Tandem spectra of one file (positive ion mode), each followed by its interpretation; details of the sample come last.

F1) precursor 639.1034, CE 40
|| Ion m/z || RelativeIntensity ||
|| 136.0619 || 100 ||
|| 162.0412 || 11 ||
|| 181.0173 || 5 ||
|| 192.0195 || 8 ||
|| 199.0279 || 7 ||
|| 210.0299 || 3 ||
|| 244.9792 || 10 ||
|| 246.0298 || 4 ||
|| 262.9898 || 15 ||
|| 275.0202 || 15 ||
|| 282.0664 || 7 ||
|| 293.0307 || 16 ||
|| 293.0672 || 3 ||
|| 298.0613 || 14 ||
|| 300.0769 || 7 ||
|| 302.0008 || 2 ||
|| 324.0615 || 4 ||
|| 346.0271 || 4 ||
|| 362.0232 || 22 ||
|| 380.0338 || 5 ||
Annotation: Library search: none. Formula: undetermined. By mass alone: 162.0412 C6H4N5O+, 136.0619 C5H6N5+. Commonly read as 136.0619 (protonated adenine), though other structures fit.

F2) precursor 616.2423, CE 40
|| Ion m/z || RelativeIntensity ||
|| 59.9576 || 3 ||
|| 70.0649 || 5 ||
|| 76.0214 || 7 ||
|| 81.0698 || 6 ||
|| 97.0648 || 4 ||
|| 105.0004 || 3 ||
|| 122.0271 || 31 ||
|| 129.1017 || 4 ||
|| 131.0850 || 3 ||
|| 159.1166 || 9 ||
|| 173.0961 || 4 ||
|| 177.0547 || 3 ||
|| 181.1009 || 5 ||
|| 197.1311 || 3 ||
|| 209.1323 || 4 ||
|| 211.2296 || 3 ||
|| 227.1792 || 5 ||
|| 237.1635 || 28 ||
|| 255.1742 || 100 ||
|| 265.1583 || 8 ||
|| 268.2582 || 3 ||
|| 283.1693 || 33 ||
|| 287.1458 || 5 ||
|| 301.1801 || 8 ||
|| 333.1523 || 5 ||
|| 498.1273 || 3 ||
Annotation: Ion C28H42NO12S+, likely [M+H]+ of C28H41NO12S; structure open. Estimated probability 0.88.
Fragment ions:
  333.1523 = C19H25O3S+
  301.1801 = C19H25O3+
  283.1693 = C19H23O2+
  265.1583 = C19H21O+
  255.1742 = C18H23O+
  237.1635 = C18H21+
  227.1792 = C17H23+
  209.1323 = C16H17+
  181.1009 = C14H13+
  173.0961 = C12H13O+
  159.1166 = C12H15+
  122.0271 = C3H8NO2S+
  81.0698 = C6H9+
  76.0214 = C2H6NS+
  70.0649 = C4H8N+

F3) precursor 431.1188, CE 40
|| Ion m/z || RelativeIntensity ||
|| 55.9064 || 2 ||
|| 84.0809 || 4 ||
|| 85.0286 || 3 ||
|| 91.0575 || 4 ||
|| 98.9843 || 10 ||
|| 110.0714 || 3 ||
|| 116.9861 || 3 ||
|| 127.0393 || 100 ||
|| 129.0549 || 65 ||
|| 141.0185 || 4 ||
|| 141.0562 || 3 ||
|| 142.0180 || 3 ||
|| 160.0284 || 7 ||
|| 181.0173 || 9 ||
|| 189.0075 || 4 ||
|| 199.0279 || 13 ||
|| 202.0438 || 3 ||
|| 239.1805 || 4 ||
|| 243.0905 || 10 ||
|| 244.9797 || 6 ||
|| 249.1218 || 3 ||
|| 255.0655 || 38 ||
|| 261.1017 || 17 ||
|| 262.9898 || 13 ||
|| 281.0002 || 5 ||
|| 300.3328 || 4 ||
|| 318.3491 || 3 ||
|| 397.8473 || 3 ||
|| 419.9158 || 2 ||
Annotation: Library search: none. Formula: undetermined. By mass alone: 129.0549 C6H9O3+, 127.0393 C6H7O3+.

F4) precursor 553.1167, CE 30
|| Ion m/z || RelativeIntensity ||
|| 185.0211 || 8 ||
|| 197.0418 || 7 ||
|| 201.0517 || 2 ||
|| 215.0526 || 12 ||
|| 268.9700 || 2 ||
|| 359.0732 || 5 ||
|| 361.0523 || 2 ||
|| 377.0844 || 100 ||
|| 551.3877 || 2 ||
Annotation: Best ion formula, uncertain: C22H26NaO15+. Estimated probability 0.78.
Fragment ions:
  377.0844 = C16H18NaO9+
  215.0526 = C7H12NaO6+
  197.0418 = C7H10NaO5+
  185.0211 = C9H6NaO3+

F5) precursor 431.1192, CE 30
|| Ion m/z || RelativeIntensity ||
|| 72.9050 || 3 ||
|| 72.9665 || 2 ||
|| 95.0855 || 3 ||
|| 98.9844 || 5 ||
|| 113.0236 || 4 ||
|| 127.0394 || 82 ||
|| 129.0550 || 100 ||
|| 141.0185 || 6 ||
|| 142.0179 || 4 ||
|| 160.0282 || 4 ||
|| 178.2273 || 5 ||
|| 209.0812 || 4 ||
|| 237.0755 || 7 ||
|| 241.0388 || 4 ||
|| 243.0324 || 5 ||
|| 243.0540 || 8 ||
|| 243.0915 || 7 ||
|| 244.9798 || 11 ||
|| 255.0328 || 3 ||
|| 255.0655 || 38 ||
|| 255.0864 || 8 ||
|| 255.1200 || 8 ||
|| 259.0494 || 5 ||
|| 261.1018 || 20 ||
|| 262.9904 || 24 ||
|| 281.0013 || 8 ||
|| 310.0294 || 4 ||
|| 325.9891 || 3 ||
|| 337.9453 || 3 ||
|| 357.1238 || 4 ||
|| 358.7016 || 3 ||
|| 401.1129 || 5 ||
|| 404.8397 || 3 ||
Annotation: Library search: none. Formula candidates: C15H25N2NaO9P+ (83% of fragment height). By mass alone: 141.0185 C6H5O4+, 129.0550 C6H9O3+, 127.0394 C6H7O3+.

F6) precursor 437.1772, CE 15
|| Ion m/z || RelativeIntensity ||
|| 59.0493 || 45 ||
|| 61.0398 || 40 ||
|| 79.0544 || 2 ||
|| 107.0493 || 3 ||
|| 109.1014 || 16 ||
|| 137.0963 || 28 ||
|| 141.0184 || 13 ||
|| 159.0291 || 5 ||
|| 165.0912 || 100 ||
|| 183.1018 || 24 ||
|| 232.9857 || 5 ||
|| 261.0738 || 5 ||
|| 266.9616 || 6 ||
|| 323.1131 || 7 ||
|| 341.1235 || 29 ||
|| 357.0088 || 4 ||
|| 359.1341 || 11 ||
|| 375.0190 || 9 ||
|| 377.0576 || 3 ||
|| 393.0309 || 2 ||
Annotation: Best ion formula, uncertain: C17H29N2O11+. Estimated probability 0.51.
Fragment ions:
  359.1341 = C16H23O9+ (CH6N2O2 lost)
  341.1235 = C16H21O8+ (CH8N2O3 lost)
  323.1131 = C16H19O7+
  183.1018 = C10H15O3+
  165.0912 = C10H13O2+
  159.0291 = C6H7O5+
  141.0184 = C6H5O4+
  137.0963 = C9H13O+
  109.1014 = C8H13+
  59.0493 = C3H7O+

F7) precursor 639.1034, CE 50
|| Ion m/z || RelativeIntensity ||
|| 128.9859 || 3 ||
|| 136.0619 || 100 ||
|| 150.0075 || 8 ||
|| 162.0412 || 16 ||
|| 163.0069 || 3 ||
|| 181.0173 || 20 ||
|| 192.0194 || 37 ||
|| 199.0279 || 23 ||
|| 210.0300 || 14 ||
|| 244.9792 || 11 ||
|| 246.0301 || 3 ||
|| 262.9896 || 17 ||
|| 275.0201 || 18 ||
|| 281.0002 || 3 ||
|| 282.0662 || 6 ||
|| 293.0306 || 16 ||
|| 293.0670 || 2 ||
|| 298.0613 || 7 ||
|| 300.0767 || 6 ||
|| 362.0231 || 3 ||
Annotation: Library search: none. Formula: undetermined. By mass alone: 162.0412 C6H4N5O+, 136.0619 C5H6N5+. Commonly read as 136.0619 (protonated adenine), though other structures fit.

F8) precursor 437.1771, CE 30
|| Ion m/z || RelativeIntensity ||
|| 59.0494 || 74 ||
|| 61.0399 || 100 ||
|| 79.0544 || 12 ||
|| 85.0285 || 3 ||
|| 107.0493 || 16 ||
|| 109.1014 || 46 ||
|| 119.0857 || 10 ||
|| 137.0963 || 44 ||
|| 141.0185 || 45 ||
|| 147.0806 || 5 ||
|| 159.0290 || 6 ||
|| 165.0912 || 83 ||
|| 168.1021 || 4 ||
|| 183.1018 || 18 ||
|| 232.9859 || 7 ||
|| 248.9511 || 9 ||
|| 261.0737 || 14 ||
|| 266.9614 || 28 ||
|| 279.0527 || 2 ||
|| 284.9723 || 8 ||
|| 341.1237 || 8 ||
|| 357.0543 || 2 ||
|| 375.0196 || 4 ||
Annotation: Best ion formula, uncertain: C17H29N2O11+. Estimated probability 0.51.
Fragment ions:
  341.1237 = C16H21O8+ (CH8N2O3 lost)
  183.1018 = C10H15O3+
  168.1021 = C9H14NO2+
  165.0912 = C10H13O2+
  159.0290 = C6H7O5+
  147.0806 = C10H11O+
  141.0185 = C6H5O4+
  137.0963 = C9H13O+
  119.0857 = C9H11+
  109.1014 = C8H13+
  107.0493 = C7H7O+
  79.0544 = C6H7+
  59.0494 = C3H7O+

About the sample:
Organism listed for the study: Homo sapiens
Title: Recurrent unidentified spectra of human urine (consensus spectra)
